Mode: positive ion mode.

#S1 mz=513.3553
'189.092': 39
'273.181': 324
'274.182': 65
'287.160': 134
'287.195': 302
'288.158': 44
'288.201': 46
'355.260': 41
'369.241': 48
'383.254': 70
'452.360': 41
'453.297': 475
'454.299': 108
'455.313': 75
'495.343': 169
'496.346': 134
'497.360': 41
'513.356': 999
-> Mass differences fit H2O to 495.343. Candidate ion formulas, none certain: C27H49N2O7+ (score 0.37, explains 79%). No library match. Elutes at 7.8 min.

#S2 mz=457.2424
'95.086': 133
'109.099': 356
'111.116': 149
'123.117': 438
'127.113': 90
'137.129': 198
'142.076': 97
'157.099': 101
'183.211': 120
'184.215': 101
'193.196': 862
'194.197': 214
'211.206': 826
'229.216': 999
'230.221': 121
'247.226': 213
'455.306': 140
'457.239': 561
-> By mass alone: 127.113 C8H15O+, 123.117 C9H15+, 111.116 C8H15+, 95.086 C7H11+. No formula scored well. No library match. Elutes at 7.7 min.

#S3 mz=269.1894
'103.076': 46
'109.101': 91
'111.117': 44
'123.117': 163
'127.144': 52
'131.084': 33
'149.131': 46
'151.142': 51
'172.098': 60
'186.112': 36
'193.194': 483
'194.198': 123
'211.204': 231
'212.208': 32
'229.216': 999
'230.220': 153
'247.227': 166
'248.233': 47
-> By mass alone: 123.117 C9H15+, 109.101 C8H13+. No formula scored well. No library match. Elutes at 7.6 min.

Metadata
Species: Cyanobacteria
MS platform: maXis
Study design: A library of fractions from cyanobacterial collections was profiled by LC-MS/MS for natural product discovery on plates 32, 33 and 34. Runs are fractions of different collections plus solvent blanks; no experimental groups are compared.
Title: Cyanobacteria Plate 32 33 34
Keywords: cyanobacterial extracts
